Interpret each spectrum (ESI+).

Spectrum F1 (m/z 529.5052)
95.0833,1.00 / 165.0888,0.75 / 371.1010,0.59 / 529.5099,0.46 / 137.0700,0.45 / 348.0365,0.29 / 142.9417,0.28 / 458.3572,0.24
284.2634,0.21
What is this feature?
Ion formula C33H66N2NaO+; adduct and structure open. Another ion of the same compound would help confirm this. Much of the strong signal is not assigned to this ion. Elutes at 791 s.

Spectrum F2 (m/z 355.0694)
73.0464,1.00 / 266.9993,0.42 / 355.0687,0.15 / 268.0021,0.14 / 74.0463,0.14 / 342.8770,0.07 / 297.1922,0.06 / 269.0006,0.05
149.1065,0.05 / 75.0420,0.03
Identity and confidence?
Likely siloxane background ion. Elutes at 860 s.

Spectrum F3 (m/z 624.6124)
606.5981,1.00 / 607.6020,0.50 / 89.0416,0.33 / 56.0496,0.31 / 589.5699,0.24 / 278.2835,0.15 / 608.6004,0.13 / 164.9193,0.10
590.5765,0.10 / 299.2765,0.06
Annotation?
Precursor loses H2O to 606.5981, H2O + NH3 to 589.5699. Fragments with one fitting formula: 56.0496 C3H6N+. Elutes at 838 s.

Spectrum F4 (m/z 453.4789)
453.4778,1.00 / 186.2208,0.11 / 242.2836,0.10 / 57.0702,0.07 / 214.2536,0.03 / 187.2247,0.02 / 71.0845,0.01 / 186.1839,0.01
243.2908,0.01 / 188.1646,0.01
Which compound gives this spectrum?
Likely 1-dodecyl-3-hexadecylurea, CCCCCCCCCCCCCCCCNC(=O)NCCCCCCCCCCCC or a close isomer (C29H60N2O, [M+H]+). Class: Organic carbonic acids and derivatives. Elutes at 722 s.
Peak assignments: 453.4778 = precursor; 242.2836 = C16H36N+; 186.2208 = C12H28N+; 186.1839 = C11H24NO+; 71.0845 = C5H11+; 57.0702 = C4H9+
Chance of each structure for C29H60N2O [M+H]+: 0.72 1-dodecyl-3-hexadecylurea, CCCCCCCCCCCCCCCCNC(=O)NCCCCCCCCCCCC; 0.28 none of these

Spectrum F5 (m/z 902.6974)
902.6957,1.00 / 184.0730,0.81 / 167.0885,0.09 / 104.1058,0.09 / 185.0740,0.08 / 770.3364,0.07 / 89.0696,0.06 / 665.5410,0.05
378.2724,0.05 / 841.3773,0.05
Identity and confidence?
Ion formula probably C54H97NO7P+. Elutes at 867 s.
Peak assignments: 902.6957 = precursor; 184.0730 = C5H15NO4P+; 104.1058 = C5H14NO+

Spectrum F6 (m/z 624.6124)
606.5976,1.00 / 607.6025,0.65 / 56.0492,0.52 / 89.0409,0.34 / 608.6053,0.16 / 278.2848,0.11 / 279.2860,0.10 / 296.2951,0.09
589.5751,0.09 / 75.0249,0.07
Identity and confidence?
Precursor loses H2O to 606.5976. Fragments with one fitting formula: 56.0492 C3H6N+. Elutes at 789 s.

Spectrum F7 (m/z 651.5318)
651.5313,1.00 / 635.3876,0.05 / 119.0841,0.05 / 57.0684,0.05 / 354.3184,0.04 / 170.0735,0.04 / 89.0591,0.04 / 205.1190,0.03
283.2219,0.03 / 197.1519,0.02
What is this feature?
Fragments with one fitting formula: 119.0841 C9H11+, 89.0591 C4H9O2+. Elutes at 856 s.

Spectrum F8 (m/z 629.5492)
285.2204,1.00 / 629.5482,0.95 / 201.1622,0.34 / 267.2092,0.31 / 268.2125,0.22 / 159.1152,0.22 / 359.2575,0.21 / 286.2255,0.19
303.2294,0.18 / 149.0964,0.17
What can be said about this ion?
Ion formula probably C41H73O4+. Elutes at 849 s.
Peak assignments: 629.5482 = precursor; 359.2575 = C23H35O3+; 303.2294 = C20H31O2+; 285.2204 = C20H29O+; 267.2092 = C20H27+; 201.1622 = C15H21+; 159.1152 = C12H15+

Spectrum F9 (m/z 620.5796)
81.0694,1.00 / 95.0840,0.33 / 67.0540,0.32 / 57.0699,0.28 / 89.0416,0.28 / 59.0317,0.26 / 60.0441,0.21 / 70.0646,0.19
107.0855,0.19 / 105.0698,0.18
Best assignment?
Fragments with one fitting formula: 107.0855 C8H11+, 105.0698 C8H9+, 81.0694 C6H9+, 70.0646 C4H8N+, 67.0540 C5H7+, 60.0441 C2H6NO+, 57.0699 C4H9+. Elutes at 666 s.

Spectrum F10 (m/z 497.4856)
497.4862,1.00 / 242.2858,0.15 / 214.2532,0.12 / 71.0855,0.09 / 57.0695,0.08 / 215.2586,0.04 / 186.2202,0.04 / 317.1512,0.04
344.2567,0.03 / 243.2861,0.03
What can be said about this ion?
Fragments with one fitting formula: 71.0855 C5H11+, 57.0695 C4H9+. Elutes at 753 s.

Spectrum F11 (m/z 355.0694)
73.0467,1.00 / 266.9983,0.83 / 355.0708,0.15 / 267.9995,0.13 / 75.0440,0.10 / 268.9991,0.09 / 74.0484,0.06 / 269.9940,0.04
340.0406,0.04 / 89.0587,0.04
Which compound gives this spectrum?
Likely siloxane background ion. Elutes at 764 s.

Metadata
Organism or sample type: Tunicata
MS platform: 6545 Q-TOF LC/MS
Preparation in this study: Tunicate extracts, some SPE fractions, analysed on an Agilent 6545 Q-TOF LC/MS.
Method: Agilent 6545 Q-TOF LC/MS
Material: tunicate
Data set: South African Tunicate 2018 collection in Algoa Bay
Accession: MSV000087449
